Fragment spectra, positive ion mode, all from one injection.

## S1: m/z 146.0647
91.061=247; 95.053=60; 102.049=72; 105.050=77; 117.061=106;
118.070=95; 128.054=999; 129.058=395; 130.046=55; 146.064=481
Likely formula C6H11NOS ([M+H]+, ion C6H12NOS+). This scan alone may not settle the call. Observed at 3.1 min.
Assigned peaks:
  118.070 = C5H12NS+ (loss of CO)
  128.054 = C6H10NS+ (loss of H2O)
  146.064 = precursor

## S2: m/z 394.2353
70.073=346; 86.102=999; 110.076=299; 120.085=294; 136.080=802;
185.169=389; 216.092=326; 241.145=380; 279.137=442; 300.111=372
Likely formula C20H31N3O5 ([M+H]+, ion C20H32N3O5+). Much of the strong signal is not assigned to this ion. Observed at 3.1 min.

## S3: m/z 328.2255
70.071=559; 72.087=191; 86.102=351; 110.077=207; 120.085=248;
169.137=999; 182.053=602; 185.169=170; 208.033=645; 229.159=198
Best ion formula, uncertain: C16H30N3O4+. This scan alone may not settle the call. Much of the strong signal is not assigned to this ion. Observed at 3.1 min.

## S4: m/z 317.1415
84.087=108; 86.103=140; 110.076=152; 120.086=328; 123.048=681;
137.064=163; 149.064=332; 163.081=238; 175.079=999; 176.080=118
Best ion formula, uncertain: C18H21O5+. This scan alone may not settle the call. Much of the strong signal is not assigned to this ion. Observed at 3.2 min.

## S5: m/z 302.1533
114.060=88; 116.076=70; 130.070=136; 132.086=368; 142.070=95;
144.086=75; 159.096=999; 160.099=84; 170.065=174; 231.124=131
Formula candidates: C13H24N3O3S+ 0.55. If right, neutral C13H23N3O3S, [M+H]+. If C13H24N3O3S+: main product ions: 170.065 C8H12NOS+, 159.096 C7H15N2S+, 144.086 C7H14NS+, 142.070 C7H12NS+, 132.086 C6H14NS+, 130.070 C6H12NS+. Observed at 3.2 min.

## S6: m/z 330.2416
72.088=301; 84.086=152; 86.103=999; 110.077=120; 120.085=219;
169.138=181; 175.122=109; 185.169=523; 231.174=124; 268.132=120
Best ion formula, uncertain: C16H32N3O4+. This scan alone may not settle the call. Much of the strong signal is not assigned to this ion. Observed at 3.2 min.

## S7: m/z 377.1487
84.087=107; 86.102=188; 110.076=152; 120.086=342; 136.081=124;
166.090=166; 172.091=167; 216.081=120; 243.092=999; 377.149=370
[M+H]+ of C17H20N4O6, probably Riboflavin, Cc1cc2nc3c(=O)[nH]c(=O)nc-3n(CC(O)C(O)C(O)CO)c2cc1C. Observed at 3.2 min.

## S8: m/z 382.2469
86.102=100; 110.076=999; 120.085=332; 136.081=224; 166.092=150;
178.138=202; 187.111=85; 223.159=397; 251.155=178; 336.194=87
Composition C18H32N5O4+; not identified further. Much of the strong signal is not assigned to this ion. Observed at 3.2 min.

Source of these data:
Species: Mus musculus
Instrument: impact
Study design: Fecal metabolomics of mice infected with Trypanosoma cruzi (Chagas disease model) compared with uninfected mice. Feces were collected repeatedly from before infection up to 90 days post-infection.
Latitude and longitude as deposited: 32.84 N, 117.26 W
Material: feces
Infection phase: post
Extract: 50% methanol
Time: day 3 post-infection
Health: Chagas disease (infected)
Method: LC-MS C18 positive ESI, maXis Impact
Treatment: Trypanosoma cruzi infection (CL+Luc)
